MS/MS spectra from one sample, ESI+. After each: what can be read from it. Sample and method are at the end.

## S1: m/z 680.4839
216.9231   91; 419.2356   119 "C24H36O4P+"; 495.2630   232 "C30H40O4P+"; 551.3304   178 "C34H48O4P+"; 607.3757   215; 608.4021   184; 619.4163   102; 639.9569   119; 647.4448   107; 663.4557   999 "C42H64O4P+"; 664.4539   230 "C41H63NO4P+"; 665.4651   165; 677.3678   91; 677.5114   104
Interpretation: Best ion formula, uncertain: C42H67NO4P+. A better scan would help confirm this. It comes off at 6.3 min.

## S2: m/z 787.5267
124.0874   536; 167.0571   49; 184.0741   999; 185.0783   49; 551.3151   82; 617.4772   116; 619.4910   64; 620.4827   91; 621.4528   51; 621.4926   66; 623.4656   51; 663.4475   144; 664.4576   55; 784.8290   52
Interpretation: Best ion formula, uncertain: C42H77NO10P+. The selected precursor is its M+1 isotope peak. It comes off at 6.3 min.

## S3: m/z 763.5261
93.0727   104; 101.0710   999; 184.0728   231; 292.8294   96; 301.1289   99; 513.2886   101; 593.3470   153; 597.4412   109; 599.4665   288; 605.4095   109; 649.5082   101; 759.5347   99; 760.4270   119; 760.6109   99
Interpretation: Best ion formula, uncertain: C42H77NaO8P+. This ion alone may not settle the call. Much of the strong signal is not assigned to this ion. It comes off at 6.3 min.

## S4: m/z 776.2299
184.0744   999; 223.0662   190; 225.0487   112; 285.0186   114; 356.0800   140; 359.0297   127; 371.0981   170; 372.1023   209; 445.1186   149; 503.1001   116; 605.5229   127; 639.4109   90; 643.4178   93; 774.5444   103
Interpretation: Likely siloxane background ion. A better scan would help confirm this. It comes off at 6.4 min.

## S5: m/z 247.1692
80.9489   91; 117.9581   46; 124.0875   999 "C6H10N3+"; 125.0897   230; 148.0838   51; 150.9542   41; 165.1177   213; 206.1406   43 "C10H16N5+"; 222.8591   63; 247.1699   169 "precursor"
Interpretation: Best ion formula, uncertain: C12H19N6+. A better scan would help confirm this. It comes off at 6.6 min.

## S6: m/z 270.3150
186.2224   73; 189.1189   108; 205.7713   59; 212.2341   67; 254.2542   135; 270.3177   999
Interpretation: Best ion formula, uncertain: C18H40N+. It comes off at 7.0 min.

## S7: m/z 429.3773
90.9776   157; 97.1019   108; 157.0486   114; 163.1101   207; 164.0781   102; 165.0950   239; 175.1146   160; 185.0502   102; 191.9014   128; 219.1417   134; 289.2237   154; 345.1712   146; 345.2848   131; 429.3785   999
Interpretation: Best ion formula, uncertain: C29H49O2+. A better scan would help confirm this. Much of the strong signal is not assigned to this ion. It comes off at 7.0 min.

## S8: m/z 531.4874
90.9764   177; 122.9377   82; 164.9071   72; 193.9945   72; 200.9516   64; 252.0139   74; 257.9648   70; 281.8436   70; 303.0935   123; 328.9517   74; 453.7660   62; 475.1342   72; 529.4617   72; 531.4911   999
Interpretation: The ion is C32H64N2NaO2+. This ion alone may not settle the call. It comes off at 7.1 min.

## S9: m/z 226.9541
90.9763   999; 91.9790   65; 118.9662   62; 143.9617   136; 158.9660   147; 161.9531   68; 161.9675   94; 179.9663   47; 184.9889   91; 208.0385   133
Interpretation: Likely inorganic or metal-containing ion. A better scan would help confirm this. It comes off at 7.1 min.

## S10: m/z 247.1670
80.9479   100; 124.0870   999 "C6H10N3+"; 125.0902   83; 148.0886   63 "C8H10N3+"; 165.1137   206 "C8H13N4+"; 247.1632   118
Interpretation: Best ion formula, uncertain: C12H19N6+. A better scan would help confirm this. It comes off at 7.3 min.

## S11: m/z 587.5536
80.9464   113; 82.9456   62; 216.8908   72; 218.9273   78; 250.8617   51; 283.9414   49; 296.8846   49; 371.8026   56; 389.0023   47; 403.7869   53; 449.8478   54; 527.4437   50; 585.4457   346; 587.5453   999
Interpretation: The ion is C36H72N2NaO2+. This ion alone may not settle the call. It comes off at 7.4 min.

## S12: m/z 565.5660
90.9744   119; 158.9612   115; 226.9546   592; 227.9642   117; 250.0346   110; 281.2898   256; 282.2785   999 "C18H36NO+"; 283.2794   117; 299.3080   170 "C18H39N2O+"; 310.3101   833 "C20H40NO+"; 311.3158   144; 312.3188   108; 362.9322   110; 565.5672   886 "precursor"
Interpretation: Tentatively N-[2-(hexadecanoylamino)ethyl]octadecanamide, CCCCCCCCCCCCCCCCCC(=O)NCCNC(=O)CCCCCCCCCCCCCCC or a related isomer (C36H72N2O2, [M+H]+). A better scan would help confirm this. It comes off at 7.4 min.
Structure candidates for C36H72N2O2 [M+H]+, most likely first: N-[2-(hexadecanoylamino)ethyl]octadecanamide, CCCCCCCCCCCCCCCCCC(=O)NCCNC(=O)CCCCCCCCCCCCCCC, p=69%; other, p=31%

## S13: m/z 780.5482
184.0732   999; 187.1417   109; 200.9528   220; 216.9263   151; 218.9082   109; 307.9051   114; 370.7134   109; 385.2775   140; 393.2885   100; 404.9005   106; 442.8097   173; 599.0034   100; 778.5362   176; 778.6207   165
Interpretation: Tentatively the lipid PC 36:5 (C44H78NO8P, [M+H]+). It comes off at 7.5 min.

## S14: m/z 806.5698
90.9768   105; 125.0023   122; 184.0718   999 "C5H15NO4P+"; 200.9521   145; 224.0119   82 "C9H7NO4P+"; 226.9525   214; 291.8327   78; 422.8962   101; 619.4686   101 "C34H68O7P+"; 749.5042   80; 803.5340   86; 804.5560   84; 804.6329   145; 806.5610   203
Interpretation: Probably PC 38:6, C46H80NO8P, as [M+H]+. It comes off at 7.5 min.

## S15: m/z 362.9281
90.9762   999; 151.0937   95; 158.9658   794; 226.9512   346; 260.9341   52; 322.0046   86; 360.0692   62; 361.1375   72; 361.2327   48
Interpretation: Likely inorganic or metal-containing ion. It comes off at 7.5 min.

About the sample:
Organism: Homo sapiens
Acquired on: maXis
Preparation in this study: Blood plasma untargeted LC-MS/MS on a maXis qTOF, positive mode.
This injection: method: LC-MS/MS positive mode maXis; treatment: probe drugs (omeprazole, dextromethorphan, caffeine, midazolam); material: blood plasma; time: 300 min after dosing; clinical group: after antibiotics
Data set: INN - Drug Metabolism Blood
MassIVE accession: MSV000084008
